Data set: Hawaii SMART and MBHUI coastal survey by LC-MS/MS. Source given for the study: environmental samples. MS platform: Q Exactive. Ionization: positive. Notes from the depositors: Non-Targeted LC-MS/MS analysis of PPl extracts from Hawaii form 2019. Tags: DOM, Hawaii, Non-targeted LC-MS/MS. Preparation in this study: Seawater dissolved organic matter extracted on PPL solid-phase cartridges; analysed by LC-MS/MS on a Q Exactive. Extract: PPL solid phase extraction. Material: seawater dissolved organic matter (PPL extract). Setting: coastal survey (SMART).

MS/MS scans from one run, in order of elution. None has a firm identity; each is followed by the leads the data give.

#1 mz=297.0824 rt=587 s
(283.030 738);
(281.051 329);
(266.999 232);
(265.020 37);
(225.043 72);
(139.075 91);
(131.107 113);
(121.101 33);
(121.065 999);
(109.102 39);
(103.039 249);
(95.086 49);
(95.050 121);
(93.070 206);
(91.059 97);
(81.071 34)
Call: Likely metal adduct ion. Confidence 0.60.

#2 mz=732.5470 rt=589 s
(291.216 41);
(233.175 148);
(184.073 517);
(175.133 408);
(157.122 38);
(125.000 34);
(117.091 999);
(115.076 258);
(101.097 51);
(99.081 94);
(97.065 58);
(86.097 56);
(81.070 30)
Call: Ranked ion formulas (unconfirmed): C40H80NO6P2+, score 0.18. By mass alone: 117.091 C6H13O2+, 115.076 C6H11O2+, 101.097 C6H13O+, 99.081 C6H11O+, 97.065 C6H9O+, 86.097 C5H12N+.

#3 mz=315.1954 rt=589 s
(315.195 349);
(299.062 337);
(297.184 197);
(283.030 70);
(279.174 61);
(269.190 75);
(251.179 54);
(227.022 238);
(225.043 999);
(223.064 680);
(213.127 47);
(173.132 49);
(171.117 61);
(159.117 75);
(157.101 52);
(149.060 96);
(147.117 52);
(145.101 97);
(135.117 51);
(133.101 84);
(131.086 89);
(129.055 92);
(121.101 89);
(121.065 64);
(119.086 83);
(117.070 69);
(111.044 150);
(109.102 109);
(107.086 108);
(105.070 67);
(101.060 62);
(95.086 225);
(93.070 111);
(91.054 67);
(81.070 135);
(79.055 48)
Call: The ion is C20H27O3+. Some main peaks are unassigned, so the spectrum may be mixed.

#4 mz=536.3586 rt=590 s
(536.360 657) C30H50NO7+ (precursor);
(132.102 191) C6H14NO2+;
(104.107 999) C5H14NO+;
(86.097 37)
Call: Ion formula probably C30H50NO7+. A better scan would help confirm this. Confidence 0.82.

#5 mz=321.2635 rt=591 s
(321.268 40) C17H37O5+ (precursor);
(219.138 31);
(199.148 30);
(195.123 114) C8H19O5+;
(177.112 35);
(151.097 46) C6H15O4+;
(133.086 271);
(107.071 45) C4H11O3+;
(95.086 31);
(89.060 999);
(87.045 37);
(85.102 139) C6H13+
Call: Tentatively 2-[2-[2-(2-nonoxyethoxy)ethoxy]ethoxy]ethanol, CCCCCCCCCOCCOCCOCCOCCO or a related isomer (C17H36O5, [M+H]+). Class: Organooxygen compounds. Confidence 0.50.
Structure candidates for C17H36O5 [M+H]+, most likely first: 2-[2-[2-(2-nonoxyethoxy)ethoxy]ethoxy]ethanol, CCCCCCCCCOCCOCCOCCOCCO, p=20%; other, p=80%

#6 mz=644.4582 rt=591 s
(145.086 999) C7H13O3+;
(131.070 140) C6H11O3+;
(117.091 46) C6H13O2+;
(87.045 104) C4H7O2+
Call: Ion C31H66NO12+, likely [M+NH4]+ of C31H62O12; structure open. Confidence 0.87.

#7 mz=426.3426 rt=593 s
(409.316 163) C21H45O7+ loss of NH3;
(283.175 122) C12H27O7+;
(259.227 37);
(215.201 87) C13H27O2+;
(195.123 33);
(177.112 138) C8H17O4+;
(163.075 43) C10H11O2+;
(133.086 481) C6H13O3+;
(89.060 999) C4H9O2+;
(87.045 32);
(85.102 163) C6H13+
Call: [M+NH4]+ of C21H44O7; best candidate, uncertain: CCCCCCCCCOCCOCCOCCOCCOCCOCCO. Confidence 0.66.
Structure candidates for C21H44O7 [M+NH4]+, most likely first: CCCCCCCCCOCCOCCOCCOCCOCCOCCO, p=66%; other, p=34%

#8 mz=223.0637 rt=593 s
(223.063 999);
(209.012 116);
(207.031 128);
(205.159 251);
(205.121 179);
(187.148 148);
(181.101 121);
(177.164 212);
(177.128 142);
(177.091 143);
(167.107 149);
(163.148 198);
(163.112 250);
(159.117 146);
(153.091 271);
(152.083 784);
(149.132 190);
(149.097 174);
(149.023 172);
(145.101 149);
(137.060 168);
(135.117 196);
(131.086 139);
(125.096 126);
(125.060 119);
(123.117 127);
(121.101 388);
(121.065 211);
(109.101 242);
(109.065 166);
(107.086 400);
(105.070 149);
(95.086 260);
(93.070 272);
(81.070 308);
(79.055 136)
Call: By mass alone: 131.086 C10H11+, 125.096 C8H13O+, 121.065 C8H9O+, 109.065 C7H9O+, 107.086 C8H11+, 105.070 C8H9+, 95.086 C7H11+, 93.070 C7H9+, 81.070 C6H9+, 79.055 C6H7+.

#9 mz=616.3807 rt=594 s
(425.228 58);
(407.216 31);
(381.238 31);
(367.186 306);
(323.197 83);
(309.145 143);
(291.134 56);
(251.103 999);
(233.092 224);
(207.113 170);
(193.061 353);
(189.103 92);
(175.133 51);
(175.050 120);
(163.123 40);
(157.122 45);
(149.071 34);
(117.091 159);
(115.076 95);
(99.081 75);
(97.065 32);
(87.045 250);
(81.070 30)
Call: By mass alone: 117.091 C6H13O2+, 115.076 C6H11O2+, 99.081 C6H11O+, 87.045 C4H7O2+.

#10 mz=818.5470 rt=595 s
(189.112 40) C9H17O4+;
(175.133 50) C9H19O3+;
(131.070 999) C6H11O3+;
(117.091 117) C6H13O2+;
(115.076 45) C6H11O2+;
(103.076 131) C5H11O2+
Call: Ion formula probably C39H80NO16+. Confidence 0.65.

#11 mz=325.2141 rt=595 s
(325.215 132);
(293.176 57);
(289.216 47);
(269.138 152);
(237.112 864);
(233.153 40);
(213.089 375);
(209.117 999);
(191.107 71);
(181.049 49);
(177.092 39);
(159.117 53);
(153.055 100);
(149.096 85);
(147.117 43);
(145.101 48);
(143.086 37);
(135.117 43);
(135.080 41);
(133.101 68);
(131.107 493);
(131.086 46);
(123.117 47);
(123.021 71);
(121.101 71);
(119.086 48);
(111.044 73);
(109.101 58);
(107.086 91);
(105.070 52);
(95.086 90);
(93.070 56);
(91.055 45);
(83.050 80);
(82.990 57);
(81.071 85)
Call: Ion formula probably C15H34O5P+. A better scan would help confirm this. Some main peaks are unassigned, so the spectrum may be mixed.

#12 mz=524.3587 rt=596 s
(524.359 999) C29H50NO7+ (precursor);
(299.201 104);
(281.190 61) C20H25O+;
(263.180 42) C20H23+;
(245.154 72) C16H21O2+;
(227.144 46) C16H19O+;
(209.132 82) C16H17+;
(197.132 73) C15H17+;
(189.128 45) C13H17O+;
(185.133 67) C14H17+;
(183.117 66) C14H15+;
(181.101 43) C14H13+;
(171.117 71) C13H15+;
(169.101 67) C13H13+;
(159.117 58) C12H15+;
(157.101 93) C12H13+;
(155.086 55) C12H11+;
(147.117 42) C11H15+;
(145.101 102) C11H13+;
(143.086 149) C11H11+;
(141.070 72) C11H9+;
(133.101 81) C10H13+;
(131.086 146) C10H11+;
(129.070 109) C10H9+;
(121.101 70) C9H13+;
(119.086 105) C9H11+;
(117.070 107) C9H9+;
(109.101 47) C8H13+;
(107.086 73) C8H11+;
(105.070 105) C8H9+;
(99.081 40) C6H11O+;
(95.086 96) C7H11+;
(93.070 112) C7H9+;
(91.055 143) C7H7+;
(81.071 104) C6H9+;
(79.055 86) C6H7+
Call: Ion formula probably C29H50NO7+. Another ion of the same compound would help confirm this. Confidence 0.89.

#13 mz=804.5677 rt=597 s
(189.112 44) C9H17O4+;
(175.133 46) C9H19O3+;
(131.070 999) C6H11O3+;
(117.091 123) C6H13O2+;
(115.076 32);
(103.076 141) C5H11O2+
Call: Ion C39H82NO15+, likely [M+NH4]+ of C39H78O15; structure open. Confidence 0.77.
Structure candidates for C39H78O15 [M+NH4]+, most likely first: CC(O)COC(C)COC(C)COC(C)COC(C)COC(C)COC(C)COC(C)COC(C)COC(C)COC(C)COC(C)COC(C)C(=O)O (in silico), p=7%; CC(O)COC(C)COC(C)COC(C)COC(C)COC(C)COC(C)COC(C)COC(C)COC(C)COC(C)COC(C)COCCC(=O)O, p=6%; other, p=87%

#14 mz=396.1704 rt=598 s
(379.144 647) C18H29Cl2O4+ loss of NH3;
(361.133 133) C18H27Cl2O3+ loss of H2O + NH3;
(343.167 999);
(325.157 682);
(307.190 318);
(307.146 172);
(297.162 731) C17H26ClO2+ loss of CH6ClNO2;
(289.180 460);
(279.151 186) C17H24ClO+;
(271.169 676);
(261.185 444) C17H25O2+;
(251.128 304);
(243.174 482) C17H23O+;
(233.117 423);
(231.138 101);
(225.164 111) C17H21+;
(215.180 218) C16H23+;
(215.107 108);
(207.138 330) C13H19O2+;
(205.122 626) C13H17O2+;
(187.112 272) C13H15O+;
(179.107 152) C11H15O2+;
(173.132 106) C13H17+;
(165.091 190) C10H13O2+;
(161.133 200) C12H17+;
(159.117 261) C12H15+;
(153.091 137) C9H13O2+;
(149.096 116) C10H13O+;
(135.081 245) C9H11O+;
(133.101 139) C10H13+;
(121.101 322) C9H13+;
(119.086 105) C9H11+;
(109.102 246) C8H13+;
(107.086 522) C8H11+;
(95.086 129) C7H11+;
(83.086 184) C6H11+
Call: Ion C18H32Cl2NO4+, likely [M+NH4]+ of C18H28Cl2O4; structure open. Confidence 0.87.

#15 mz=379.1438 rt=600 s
(343.162 109);
(325.156 528) C18H26ClO3+ loss of H3ClO;
(307.146 178) C18H24ClO2+ loss of H5ClO2;
(297.162 999) C17H26ClO2+ loss of CH3ClO2;
(289.180 201);
(279.151 229) C17H24ClO+ loss of CH5ClO3;
(271.169 478);
(261.185 266) C17H25O2+;
(243.175 448) C17H23O+;
(233.117 252);
(225.164 127) C17H21+;
(215.180 272) C16H23+;
(207.138 115) C13H19O2+;
(205.122 518) C13H17O2+;
(187.112 301) C13H15O+;
(179.107 249) C11H15O2+;
(173.132 121) C13H17+;
(165.091 135) C10H13O2+;
(161.132 119) C12H17+;
(159.117 327) C12H15+;
(153.091 128) C9H13O2+;
(149.096 255) C10H13O+;
(145.101 116) C11H13+;
(135.117 92) C10H15+;
(135.081 202) C9H11O+;
(133.101 191) C10H13+;
(125.096 97) C8H13O+;
(121.101 781) C9H13+;
(119.086 128) C9H11+;
(109.102 311) C8H13+;
(107.086 618) C8H11+;
(105.070 116) C8H9+;
(95.086 213) C7H11+;
(93.070 152) C7H9+;
(83.086 126) C6H11+;
(81.071 117) C6H9+
Call: Ion formula probably C18H29Cl2O4+. Confidence 0.64.

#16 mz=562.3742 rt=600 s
(562.374 672) C32H52NO7+ (precursor);
(178.107 54) C7H16NO4+;
(132.102 224) C6H14NO2+;
(104.107 999) C5H14NO+;
(86.097 44) C5H12N+
Call: Ion formula probably C32H52NO7+. Confidence 0.85.
